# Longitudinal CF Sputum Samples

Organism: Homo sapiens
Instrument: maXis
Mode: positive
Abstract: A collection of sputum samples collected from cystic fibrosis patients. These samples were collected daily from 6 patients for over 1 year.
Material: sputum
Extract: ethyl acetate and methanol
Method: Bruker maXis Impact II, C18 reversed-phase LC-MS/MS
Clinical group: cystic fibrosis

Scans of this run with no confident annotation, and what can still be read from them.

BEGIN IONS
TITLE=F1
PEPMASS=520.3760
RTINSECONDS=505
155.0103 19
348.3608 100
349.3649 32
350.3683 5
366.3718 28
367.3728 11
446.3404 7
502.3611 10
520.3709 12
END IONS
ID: Tentative composition C27H55NO6P+. A better scan would help confirm this.

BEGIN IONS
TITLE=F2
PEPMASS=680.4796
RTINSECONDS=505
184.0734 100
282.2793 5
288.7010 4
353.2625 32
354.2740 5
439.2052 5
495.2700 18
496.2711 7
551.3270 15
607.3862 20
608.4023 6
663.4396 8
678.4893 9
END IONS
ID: Tentative composition C42H67NO4P+. A better scan would help confirm this. Confidence 0.89.

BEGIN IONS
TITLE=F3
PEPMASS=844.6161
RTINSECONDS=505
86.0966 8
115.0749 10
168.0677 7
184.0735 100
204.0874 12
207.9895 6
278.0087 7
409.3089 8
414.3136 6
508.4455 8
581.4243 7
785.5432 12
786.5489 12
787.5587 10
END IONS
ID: Losses from the precursor: C3H9N to 785.5432. Tentatively the lipid PC O-42:8 (C50H86NO7P, [M+H]+). A better scan would help confirm this. Confidence 0.69.

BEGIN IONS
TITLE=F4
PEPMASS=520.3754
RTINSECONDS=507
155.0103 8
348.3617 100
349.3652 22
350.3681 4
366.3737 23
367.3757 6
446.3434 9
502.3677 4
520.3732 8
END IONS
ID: Main product ions: 502.3677 C27H53NO5P+, 366.3737 C24H48NO+, 348.3617 C24H46N+, 155.0103 C3H8O5P+. Likely the lipid LPE O-22:2 (C27H54NO6P, [M+H]+). Confidence 0.89.

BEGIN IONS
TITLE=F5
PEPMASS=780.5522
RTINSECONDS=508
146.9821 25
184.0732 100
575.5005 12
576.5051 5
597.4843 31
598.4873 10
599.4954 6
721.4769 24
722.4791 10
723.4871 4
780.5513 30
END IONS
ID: Tentative composition C42H80NNaO8P+. Confidence 0.62.

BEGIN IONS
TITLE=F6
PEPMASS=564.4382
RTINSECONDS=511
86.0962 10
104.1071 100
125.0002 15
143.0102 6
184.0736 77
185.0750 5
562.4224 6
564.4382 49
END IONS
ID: Main product ions: 143.0102 C2H8O5P+, 125.0002 C2H6O4P+, 104.1071 C5H14NO+, 86.0962 C5H12N+. Tentatively the lipid LPC O-22:1 (C30H62NO6P, [M+H]+). Confidence 0.93.

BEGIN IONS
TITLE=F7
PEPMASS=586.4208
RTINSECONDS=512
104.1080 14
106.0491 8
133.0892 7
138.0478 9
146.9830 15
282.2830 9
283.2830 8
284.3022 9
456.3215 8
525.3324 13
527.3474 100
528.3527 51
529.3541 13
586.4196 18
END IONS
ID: Losses from the precursor: C3H9N to 527.3474. Main product ions: 527.3474 C27H53NaO6P+, 456.3215 C23H48NNaO4P+, 106.0491 C3H8NO3+, 104.1080 C5H14NO+. Likely the lipid LPC O-22:1 (C30H62NO6P, [M+Na]+). Confidence 0.73.

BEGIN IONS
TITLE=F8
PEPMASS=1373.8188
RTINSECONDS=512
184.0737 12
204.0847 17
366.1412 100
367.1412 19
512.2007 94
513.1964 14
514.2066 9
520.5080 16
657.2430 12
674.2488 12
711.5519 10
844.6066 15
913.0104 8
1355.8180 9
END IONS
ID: Tentative composition C66H121N2O27+. A better scan would help confirm this. Confidence 0.73.

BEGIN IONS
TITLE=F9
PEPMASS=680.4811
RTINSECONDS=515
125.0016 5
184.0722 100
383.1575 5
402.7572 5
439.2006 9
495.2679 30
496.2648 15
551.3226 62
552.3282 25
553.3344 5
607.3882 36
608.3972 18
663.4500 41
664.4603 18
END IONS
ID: Ion formula C42H67NO4P+; adduct and structure open.

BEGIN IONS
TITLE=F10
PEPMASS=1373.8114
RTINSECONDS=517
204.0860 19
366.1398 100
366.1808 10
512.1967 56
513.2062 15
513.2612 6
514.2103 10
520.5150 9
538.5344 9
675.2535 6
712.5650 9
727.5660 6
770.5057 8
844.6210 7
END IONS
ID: Peaks explained: 513.2612 C28H37N2O7+, 512.1967 C20H34NO14+, 366.1398 C14H24NO10+, 204.0860 C8H14NO5+. C66H121N2O27+; most likely C66H120N2O27 as [M+H]+. No structure assigned. Likely class: Sphingolipids. Confidence 0.74.
Ranked candidates for C66H120N2O27 [M+H]+: Fuc-GA1 d18:0/16:1, CCCCCCC=CCCCCCCCC(=O)NC(COC1OC(CO)C(OC2OC(CO)C(OC3OC(CO)C(O)C(OC4OC(CO)C(O)C(O)C4OC4OC(C)C(O)C(O)C4O)C3NC(C)=O)C(O)C2O)C(O)C1O)C(O)CCCCCCCCCCCCCCC (0.08); CCCCCCCCCCCCCC=CC(O)C(COC1OC(CO)C(OC2OC(CO)C(O)C(OC3OC(CO)C(OC4OC(CO)C(O)C(O)C4O)C(OC4OC(C)C(O)C(O)C4O)C3NC(C)=O)C2O)C(O)C1O)NC(=O)CCCCCCCCCCCCCCC (0.04); Fuc-GA1 d20:0/14:1, CCCCC=CCCCCCCCC(=O)NC(COC1OC(CO)C(OC2OC(CO)C(OC3OC(CO)C(O)C(OC4OC(CO)C(O)C(O)C4OC4OC(C)C(O)C(O)C4O)C3NC(C)=O)C(O)C2O)C(O)C1O)C(O)CCCCCCCCCCCCCCCCC (0.04); Fuc-GA1 d20:1/14:0, CCCCCCCCCCCCCCCC=CC(O)C(COC1OC(CO)C(OC2OC(CO)C(OC3OC(CO)C(O)C(OC4OC(CO)C(O)C(O)C4OC4OC(C)C(O)C(O)C4O)C3NC(C)=O)C(O)C2O)C(O)C1O)NC(=O)CCCCCCCCCCCCC (0.03); not listed (0.81)

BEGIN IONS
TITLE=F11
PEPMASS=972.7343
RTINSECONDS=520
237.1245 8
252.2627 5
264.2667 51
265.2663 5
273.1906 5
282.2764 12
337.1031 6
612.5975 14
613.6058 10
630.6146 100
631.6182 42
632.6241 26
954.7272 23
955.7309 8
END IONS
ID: Losses from the precursor: H2O to 954.7272. Ion formula C54H102NO13+; adduct and structure open. A better scan would help confirm this.

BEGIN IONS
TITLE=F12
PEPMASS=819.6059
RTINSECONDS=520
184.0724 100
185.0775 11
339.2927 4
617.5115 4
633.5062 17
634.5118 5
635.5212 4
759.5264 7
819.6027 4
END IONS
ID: Tentative composition C48H85NO7P+. The selected precursor is its M+1 isotope peak. Confidence 0.78.

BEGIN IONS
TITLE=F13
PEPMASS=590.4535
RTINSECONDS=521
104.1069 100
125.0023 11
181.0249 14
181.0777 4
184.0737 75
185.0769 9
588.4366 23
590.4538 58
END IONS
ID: Tentatively the lipid LPC O-24:2 (C32H64NO6P, [M+H]+). Confidence 0.52.

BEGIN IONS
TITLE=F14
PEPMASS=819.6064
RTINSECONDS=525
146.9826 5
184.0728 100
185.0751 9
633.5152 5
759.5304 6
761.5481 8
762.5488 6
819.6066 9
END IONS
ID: Tentatively the lipid PC O-40:7 (C48H84NO7P, [M+H]+). The selected precursor is its M+1 isotope peak. Confidence 0.53.

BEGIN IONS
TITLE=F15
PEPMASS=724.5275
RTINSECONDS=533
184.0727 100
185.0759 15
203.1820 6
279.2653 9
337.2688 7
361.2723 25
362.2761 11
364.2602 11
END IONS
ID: Ion formula C41H75NO7P+; adduct and structure open. Likely class: Glycerophospholipids. A better scan would help confirm this. Confidence 0.97.

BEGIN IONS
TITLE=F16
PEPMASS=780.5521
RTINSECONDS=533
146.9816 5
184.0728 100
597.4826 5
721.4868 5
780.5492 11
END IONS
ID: Tentative composition C42H80NNaO8P+. Confidence 0.62.

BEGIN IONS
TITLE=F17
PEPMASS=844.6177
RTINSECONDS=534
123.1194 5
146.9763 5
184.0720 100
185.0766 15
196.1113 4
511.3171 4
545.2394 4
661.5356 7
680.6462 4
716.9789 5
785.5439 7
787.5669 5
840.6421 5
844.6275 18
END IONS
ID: Tentative composition C48H88NNaO7P+. The call may need more than this one scan.

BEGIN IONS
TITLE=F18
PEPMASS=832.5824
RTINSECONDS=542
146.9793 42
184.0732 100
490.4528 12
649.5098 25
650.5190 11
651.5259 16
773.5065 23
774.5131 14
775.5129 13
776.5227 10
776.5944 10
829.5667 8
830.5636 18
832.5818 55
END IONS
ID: Losses from the precursor: C4H8 to 776.5227. Assigned ions: 776.5944 C46H83NO6P+, 776.5227 C44H75NO8P+. C48H83NO8P+; most likely C48H82NO8P as [M+H]+. No structure assigned. Likely class: Glycerophospholipids. Confidence 0.88.

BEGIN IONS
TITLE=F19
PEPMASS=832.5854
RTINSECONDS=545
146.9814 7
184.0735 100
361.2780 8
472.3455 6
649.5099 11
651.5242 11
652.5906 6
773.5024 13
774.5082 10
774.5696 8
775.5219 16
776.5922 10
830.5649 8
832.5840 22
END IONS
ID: Assigned ions: 776.5922 C46H83NO6P+, 774.5082 C44H73NO8P+. C48H83NO8P+; most likely C48H82NO8P as [M+H]+. No structure assigned. Likely class: Glycerophospholipids. Confidence 0.79.

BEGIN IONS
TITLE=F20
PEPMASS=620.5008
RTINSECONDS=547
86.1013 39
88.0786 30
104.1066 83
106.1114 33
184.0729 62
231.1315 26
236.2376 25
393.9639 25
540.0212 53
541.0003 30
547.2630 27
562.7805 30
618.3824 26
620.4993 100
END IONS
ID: Assigned ions: 236.2376 C16H30N+, 104.1066 C5H14NO+. Tentatively the lipid LPC O-26:1 (C34H70NO6P, [M+H]+). Some main peaks are unassigned, so the spectrum may be mixed.

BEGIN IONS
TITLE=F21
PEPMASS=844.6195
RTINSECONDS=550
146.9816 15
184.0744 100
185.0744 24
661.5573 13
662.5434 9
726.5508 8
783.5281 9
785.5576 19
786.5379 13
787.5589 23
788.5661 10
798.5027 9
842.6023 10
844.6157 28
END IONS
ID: Tentative composition C50H87NO7P+.

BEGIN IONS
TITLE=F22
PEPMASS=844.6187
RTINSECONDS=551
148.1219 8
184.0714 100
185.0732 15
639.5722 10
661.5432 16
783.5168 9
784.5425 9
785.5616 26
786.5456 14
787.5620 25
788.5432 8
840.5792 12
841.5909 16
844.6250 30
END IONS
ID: Peaks explained: 787.5620 C47H80O7P+, 786.5456 C46H77NO7P+, 639.5722 C43H75O3+. Tentative composition C50H87NO7P+.

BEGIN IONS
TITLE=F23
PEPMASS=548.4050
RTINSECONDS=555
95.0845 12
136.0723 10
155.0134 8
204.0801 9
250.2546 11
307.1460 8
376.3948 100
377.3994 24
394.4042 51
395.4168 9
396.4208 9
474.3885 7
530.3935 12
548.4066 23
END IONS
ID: Likely the lipid LPE O-24:2 (C29H58NO6P, [M+H]+). Confidence 0.76.

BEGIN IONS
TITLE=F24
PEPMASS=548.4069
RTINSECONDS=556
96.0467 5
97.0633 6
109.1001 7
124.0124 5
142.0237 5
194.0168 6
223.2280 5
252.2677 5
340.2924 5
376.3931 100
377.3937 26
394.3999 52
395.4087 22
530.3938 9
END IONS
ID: Tentative composition C29H59NO6P+. A better scan would help confirm this.

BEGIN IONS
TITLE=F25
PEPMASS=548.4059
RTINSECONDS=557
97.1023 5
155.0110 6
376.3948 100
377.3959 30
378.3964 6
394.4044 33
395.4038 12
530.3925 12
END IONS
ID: Fragments: 394.4044 C26H52NO+, 376.3948 C26H50N+, 155.0110 C3H8O5P+. Likely the lipid LPE O-24:2 (C29H58NO6P, [M+H]+). Confidence 0.80.

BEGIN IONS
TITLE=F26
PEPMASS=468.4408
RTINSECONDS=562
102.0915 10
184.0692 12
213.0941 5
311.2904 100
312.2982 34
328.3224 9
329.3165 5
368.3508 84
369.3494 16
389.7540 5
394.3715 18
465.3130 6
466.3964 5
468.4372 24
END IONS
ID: Tentative composition C29H58NO3+. The call may need more than this one scan.

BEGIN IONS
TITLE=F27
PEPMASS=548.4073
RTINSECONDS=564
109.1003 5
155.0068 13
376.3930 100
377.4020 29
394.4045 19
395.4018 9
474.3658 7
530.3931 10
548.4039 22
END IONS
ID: Likely the lipid LPE O-24:2 (C29H58NO6P, [M+H]+). Confidence 0.80.

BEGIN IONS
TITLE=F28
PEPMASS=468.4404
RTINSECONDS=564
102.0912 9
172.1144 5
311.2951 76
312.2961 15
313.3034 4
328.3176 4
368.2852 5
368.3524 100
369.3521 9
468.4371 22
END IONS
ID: Fragments: 368.3524 C23H46NO2+, 311.2951 C20H39O2+. Tentatively CCCCCCCCCCCCCCCCCC(=O)OCCN1C(C)(C)CC(O)CC1(C)C or a related isomer (C29H57NO3, [M+H]+). Likely class: Fatty Acyls. Confidence 0.62.
Ranked candidates for C29H57NO3 [M+H]+: CCCCCCCCCCCCCCCCCC(=O)OCCN1C(C)(C)CC(O)CC1(C)C (0.62); not listed (0.38)

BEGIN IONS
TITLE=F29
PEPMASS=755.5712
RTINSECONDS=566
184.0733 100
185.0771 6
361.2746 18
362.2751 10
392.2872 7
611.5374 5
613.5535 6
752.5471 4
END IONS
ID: C42H80N2O7P+; most likely C42H79N2O7P as [M+H]+. No structure assigned. Confidence 0.83.
